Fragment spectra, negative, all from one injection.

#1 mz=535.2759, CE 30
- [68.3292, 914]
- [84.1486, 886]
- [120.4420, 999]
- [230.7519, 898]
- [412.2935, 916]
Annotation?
Tentative composition C25H43O12-. Another ion of the same compound would help confirm this. Some main peaks are unassigned, so the spectrum may be mixed. The spectrum may be mixed. Observed at 17.7 min.

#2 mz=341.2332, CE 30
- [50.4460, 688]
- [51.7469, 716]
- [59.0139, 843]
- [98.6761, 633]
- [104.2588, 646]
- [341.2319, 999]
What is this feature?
Tentative composition C19H33O5-. A better scan would help confirm this. Some main peaks are unassigned, so the spectrum may be mixed. The spectrum may be mixed. Observed at 17.6 min.

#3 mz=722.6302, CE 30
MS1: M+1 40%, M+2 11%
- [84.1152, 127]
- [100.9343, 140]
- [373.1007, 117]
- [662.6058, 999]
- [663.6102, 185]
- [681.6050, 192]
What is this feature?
Composition C44H84NO6-; not identified further. A better scan would help confirm this. Observed at 17.7 min.

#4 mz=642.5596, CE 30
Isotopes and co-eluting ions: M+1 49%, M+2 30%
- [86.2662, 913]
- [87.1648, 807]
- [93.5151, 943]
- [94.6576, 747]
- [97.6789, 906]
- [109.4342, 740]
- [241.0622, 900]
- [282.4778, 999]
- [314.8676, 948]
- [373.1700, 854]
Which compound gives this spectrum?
Composition C39H77ClNO3-; not identified further. Another ion of the same compound would help confirm this. Some main peaks are unassigned, so the spectrum may be mixed. Observed at 17.8 min.

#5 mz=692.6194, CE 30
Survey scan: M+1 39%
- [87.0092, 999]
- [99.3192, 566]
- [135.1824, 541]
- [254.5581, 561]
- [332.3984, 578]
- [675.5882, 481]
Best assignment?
Composition C43H82NO5-; not identified further. A better scan would help confirm this. Some main peaks are unassigned, so the spectrum may be mixed. Observed at 17.7 min.

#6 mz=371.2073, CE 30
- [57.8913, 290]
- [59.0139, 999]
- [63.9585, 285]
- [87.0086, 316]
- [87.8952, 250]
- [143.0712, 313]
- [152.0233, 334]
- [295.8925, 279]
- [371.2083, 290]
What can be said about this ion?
Tentative composition C19H31O7-. The spectrum may be mixed. Observed at 17.7 min.
Peak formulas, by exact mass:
- m/z 371.2083 precursor
- m/z 143.0712 C7H11O3-
- m/z 87.0086 C3H3O3-
- m/z 59.0139 C2H3O2-

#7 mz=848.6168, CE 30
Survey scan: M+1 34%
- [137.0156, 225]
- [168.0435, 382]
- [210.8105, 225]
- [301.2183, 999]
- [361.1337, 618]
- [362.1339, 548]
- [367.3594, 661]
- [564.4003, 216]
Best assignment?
C49H87NO8P-; most likely C49H88NO8P as [M-H]-. No structure assigned. Observed at 17.7 min.

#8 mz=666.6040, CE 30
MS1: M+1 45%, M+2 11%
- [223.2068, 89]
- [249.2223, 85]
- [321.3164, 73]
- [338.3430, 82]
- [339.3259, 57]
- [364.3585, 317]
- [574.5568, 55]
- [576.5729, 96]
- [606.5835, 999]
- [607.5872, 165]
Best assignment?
C41H80NO5-; most likely C39H77NO3 as [M+CH3COO]-. No structure assigned. Class: Sphingolipids. Observed at 17.7 min.
Peak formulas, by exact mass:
- m/z 606.5835 C39H76NO3- (loss of C2H4O2)
- m/z 576.5729 C38H74NO2- (loss of C3H6O3)
- m/z 574.5568 C38H72NO2- (loss of C3H8O3)
- m/z 364.3585 C24H46NO-
- m/z 339.3259 C22H43O2-
- m/z 338.3430 C22H44NO-
- m/z 321.3164 C22H41O-
- m/z 249.2223 C17H29O-
- m/z 223.2068 C15H27O-

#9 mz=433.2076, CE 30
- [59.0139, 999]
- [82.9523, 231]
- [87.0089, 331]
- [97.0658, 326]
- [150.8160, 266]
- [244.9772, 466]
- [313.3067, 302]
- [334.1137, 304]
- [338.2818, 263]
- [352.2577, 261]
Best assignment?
Composition C20H33O10-; not identified further. A better scan would help confirm this. Some main peaks are unassigned, so the spectrum may be mixed. The spectrum may be mixed. Observed at 17.7 min.

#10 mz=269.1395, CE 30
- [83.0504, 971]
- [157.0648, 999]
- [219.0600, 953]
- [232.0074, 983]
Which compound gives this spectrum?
Tentative composition C14H21O5-. A better scan would help confirm this. The spectrum may be mixed. Observed at 17.6 min.

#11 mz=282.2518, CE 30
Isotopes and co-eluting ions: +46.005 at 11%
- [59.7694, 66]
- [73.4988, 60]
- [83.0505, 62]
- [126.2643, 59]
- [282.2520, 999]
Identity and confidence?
Tentative composition C18H33O2-. The selected precursor is its M+1 isotope peak. Observed at 17.7 min.

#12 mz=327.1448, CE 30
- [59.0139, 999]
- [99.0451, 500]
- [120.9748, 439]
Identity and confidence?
Tentative composition C16H23O7-. The spectrum may be mixed. Observed at 17.6 min.
Peak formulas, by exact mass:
- m/z 99.0451 C5H7O2-
- m/z 59.0139 C2H3O2-

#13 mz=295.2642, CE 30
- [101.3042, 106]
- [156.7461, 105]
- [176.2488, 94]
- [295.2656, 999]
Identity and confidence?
Composition C19H35O2-; not identified further. May be an in-source fragment. The spectrum may be mixed. Observed at 17.7 min.

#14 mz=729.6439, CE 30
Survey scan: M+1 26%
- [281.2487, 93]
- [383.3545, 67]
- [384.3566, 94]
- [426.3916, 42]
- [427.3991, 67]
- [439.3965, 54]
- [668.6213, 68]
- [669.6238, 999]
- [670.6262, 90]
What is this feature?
Composition C43H86NO7-; not identified further. The selected precursor is its M+1 isotope peak. Observed at 17.7 min.

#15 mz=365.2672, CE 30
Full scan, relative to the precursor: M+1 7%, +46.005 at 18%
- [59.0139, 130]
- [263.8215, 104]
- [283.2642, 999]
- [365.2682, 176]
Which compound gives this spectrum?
Tentative composition C20H38NaO4-. Another ion of the same compound would help confirm this. Observed at 17.6 min.
Peak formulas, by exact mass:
- m/z 365.2682 precursor
- m/z 283.2642 C18H35O2- (loss of C2H3NaO2)
- m/z 59.0139 C2H3O2-

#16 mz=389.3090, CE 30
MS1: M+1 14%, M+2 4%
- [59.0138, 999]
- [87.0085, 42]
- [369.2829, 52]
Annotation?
Ranked ion formulas (unconfirmed): C22H45O3S-, score 0.70. If right, neutral C22H46O3S, [M-H]-. Assuming C22H45O3S-: main product ions: 87.0085 C3H3O3-, 59.0138 C2H3O2-. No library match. Observed at 17.6 min.

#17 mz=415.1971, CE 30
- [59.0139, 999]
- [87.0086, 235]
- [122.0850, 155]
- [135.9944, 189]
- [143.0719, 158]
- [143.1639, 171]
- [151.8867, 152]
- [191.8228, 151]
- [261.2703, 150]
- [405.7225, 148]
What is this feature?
Tentative composition C20H31O9-. A better scan would help confirm this. The spectrum may be mixed. Observed at 17.6 min.
Peak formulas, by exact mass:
- m/z 143.0719 C7H11O3-
- m/z 87.0086 C3H3O3-
- m/z 59.0139 C2H3O2-

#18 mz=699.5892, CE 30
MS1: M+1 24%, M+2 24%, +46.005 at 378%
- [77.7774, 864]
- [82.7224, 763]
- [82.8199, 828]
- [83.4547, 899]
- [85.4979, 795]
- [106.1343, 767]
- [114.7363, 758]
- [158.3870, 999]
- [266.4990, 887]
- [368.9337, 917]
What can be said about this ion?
Reads as inorganic or metal-containing ion. A better scan would help confirm this. Observed at 17.7 min.

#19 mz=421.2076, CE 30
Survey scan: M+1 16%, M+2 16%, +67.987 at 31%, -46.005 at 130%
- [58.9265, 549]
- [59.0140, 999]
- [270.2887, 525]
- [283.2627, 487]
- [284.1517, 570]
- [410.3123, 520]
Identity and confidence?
Tentative composition C19H33O10-. A better scan would help confirm this. Some main peaks are unassigned, so the spectrum may be mixed. Observed at 17.6 min.

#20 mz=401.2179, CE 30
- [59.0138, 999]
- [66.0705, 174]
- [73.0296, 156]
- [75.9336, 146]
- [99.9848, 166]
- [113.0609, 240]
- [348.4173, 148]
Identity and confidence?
Tentative composition C20H33O8-. The spectrum may be mixed. Observed at 17.7 min.
Peak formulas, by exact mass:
- m/z 113.0609 C6H9O2-
- m/z 73.0296 C3H5O2-
- m/z 59.0138 C2H3O2-

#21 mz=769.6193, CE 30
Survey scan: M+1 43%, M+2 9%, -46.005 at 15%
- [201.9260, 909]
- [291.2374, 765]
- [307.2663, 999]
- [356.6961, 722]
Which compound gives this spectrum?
Tentative composition C45H85O9-. Another ion of the same compound would help confirm this. Some main peaks are unassigned, so the spectrum may be mixed. Observed at 17.7 min.

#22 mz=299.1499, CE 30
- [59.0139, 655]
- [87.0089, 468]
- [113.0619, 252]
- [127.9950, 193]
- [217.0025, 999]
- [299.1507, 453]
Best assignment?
Tentative composition C15H23O6-. Another ion of the same compound would help confirm this. The spectrum may be mixed. Observed at 17.7 min.

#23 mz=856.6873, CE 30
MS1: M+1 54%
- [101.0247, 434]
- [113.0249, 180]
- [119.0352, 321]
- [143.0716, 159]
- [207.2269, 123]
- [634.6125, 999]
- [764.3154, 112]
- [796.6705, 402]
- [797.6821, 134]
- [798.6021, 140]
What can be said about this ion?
C49H94NO10-; most likely C47H91NO8 as [M+CH3COO]-. No structure assigned. Observed at 17.7 min.

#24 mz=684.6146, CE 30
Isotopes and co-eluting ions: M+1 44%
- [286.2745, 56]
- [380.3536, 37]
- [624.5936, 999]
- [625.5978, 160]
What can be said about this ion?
A weak lead: Cer 39:0;O3, C39H79NO4, [M+CH3COO]-. Observed at 17.7 min.
Peak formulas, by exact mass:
- m/z 624.5936 C39H78NO4- (loss of C2H4O2)
- m/z 286.2745 C17H36NO2-

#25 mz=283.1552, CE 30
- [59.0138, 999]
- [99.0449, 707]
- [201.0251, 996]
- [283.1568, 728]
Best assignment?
Tentative composition C15H23O5-. A better scan would help confirm this. The spectrum may be mixed. Observed at 17.6 min.
Peak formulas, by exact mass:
- m/z 283.1568 precursor
- m/z 99.0449 C5H7O2- (loss of C10H16O3)
- m/z 59.0138 C2H3O2-

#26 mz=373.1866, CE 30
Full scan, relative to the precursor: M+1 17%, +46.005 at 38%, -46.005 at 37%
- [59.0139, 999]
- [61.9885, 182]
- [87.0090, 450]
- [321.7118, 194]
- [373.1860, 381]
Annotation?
Tentative composition C18H29O8-. Observed at 17.7 min.
Peak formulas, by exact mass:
- m/z 373.1860 precursor
- m/z 87.0090 C3H3O3-
- m/z 59.0139 C2H3O2-

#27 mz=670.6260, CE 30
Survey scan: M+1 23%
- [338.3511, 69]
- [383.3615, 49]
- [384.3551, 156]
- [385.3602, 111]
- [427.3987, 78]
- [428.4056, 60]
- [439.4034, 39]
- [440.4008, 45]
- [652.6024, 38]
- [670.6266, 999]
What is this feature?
Tentative composition C41H82NO5-. The selected precursor is its M+2 isotope peak. Observed at 17.7 min.

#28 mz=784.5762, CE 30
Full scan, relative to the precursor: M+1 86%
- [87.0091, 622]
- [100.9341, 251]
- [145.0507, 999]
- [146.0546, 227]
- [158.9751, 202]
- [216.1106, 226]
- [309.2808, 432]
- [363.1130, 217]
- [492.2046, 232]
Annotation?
No confident formula. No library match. Observed at 17.8 min.

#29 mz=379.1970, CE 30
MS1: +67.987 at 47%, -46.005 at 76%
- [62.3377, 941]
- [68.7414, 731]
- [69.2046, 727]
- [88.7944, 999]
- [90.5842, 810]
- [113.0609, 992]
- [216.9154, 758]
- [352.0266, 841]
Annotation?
Tentative composition C17H31O9-. Some main peaks are unassigned, so the spectrum may be mixed. Observed at 17.8 min.

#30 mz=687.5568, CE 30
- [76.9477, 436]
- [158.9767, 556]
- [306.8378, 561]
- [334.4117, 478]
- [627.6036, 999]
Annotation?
Reads as inorganic or metal-containing ion. The spectrum may be mixed. Observed at 17.7 min.

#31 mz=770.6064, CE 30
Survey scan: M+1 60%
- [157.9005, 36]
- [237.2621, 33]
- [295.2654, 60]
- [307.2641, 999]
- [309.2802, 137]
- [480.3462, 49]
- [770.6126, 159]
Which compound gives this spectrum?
Tentative composition C44H85NO7P-. Observed at 17.6 min.
Peak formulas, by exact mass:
- m/z 770.6126 precursor
- m/z 480.3462 C24H51NO6P-
- m/z 309.2802 C20H37O2-
- m/z 307.2641 C20H35O2-

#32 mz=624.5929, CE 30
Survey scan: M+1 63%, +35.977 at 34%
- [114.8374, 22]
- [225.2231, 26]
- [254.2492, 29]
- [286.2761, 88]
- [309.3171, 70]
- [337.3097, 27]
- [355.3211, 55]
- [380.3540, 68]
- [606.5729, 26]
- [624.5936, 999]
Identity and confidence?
C39H78NO4-; most likely C39H79NO4 as [M-H]-. No structure assigned. Class: Sphingolipids. Observed at 17.7 min.
Peak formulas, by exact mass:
- m/z 624.5936 precursor
- m/z 380.3540 C24H46NO2-
- m/z 355.3211 C22H43O3-
- m/z 309.3171 C21H41O-
- m/z 286.2761 C17H36NO2-
- m/z 254.2492 C16H32NO-
- m/z 225.2231 C15H29O-

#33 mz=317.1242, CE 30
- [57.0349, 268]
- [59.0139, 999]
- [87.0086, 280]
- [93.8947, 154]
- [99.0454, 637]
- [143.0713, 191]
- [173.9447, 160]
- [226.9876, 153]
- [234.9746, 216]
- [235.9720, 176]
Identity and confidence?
Composition C14H21O8-; not identified further. A better scan would help confirm this. The spectrum may be mixed. Observed at 17.6 min.
Peak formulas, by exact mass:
- m/z 143.0713 C7H11O3- (loss of C7H10O5)
- m/z 99.0454 C5H7O2-
- m/z 87.0086 C3H3O3-
- m/z 59.0139 C2H3O2-
- m/z 57.0349 C3H5O-

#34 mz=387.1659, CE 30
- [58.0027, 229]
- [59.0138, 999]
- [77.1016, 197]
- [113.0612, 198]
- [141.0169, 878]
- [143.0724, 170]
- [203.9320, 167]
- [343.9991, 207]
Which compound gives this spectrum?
Tentative composition C18H27O9-. A better scan would help confirm this. Some main peaks are unassigned, so the spectrum may be mixed. The spectrum may be mixed. Observed at 17.6 min.

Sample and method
Species: Caenorhabditis elegans
MS platform: Thermo Orbitrap ID-X Tribrid
Method: negative mode lipidomics, C18
Medium: NGM plates with OP50, 51 mM NaCl
Time: day 1 adult
Genotype: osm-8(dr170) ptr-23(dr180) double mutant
Material: whole worms (day 1 adults)
Sample metadata: sample source: C.Elegans tissue
Title: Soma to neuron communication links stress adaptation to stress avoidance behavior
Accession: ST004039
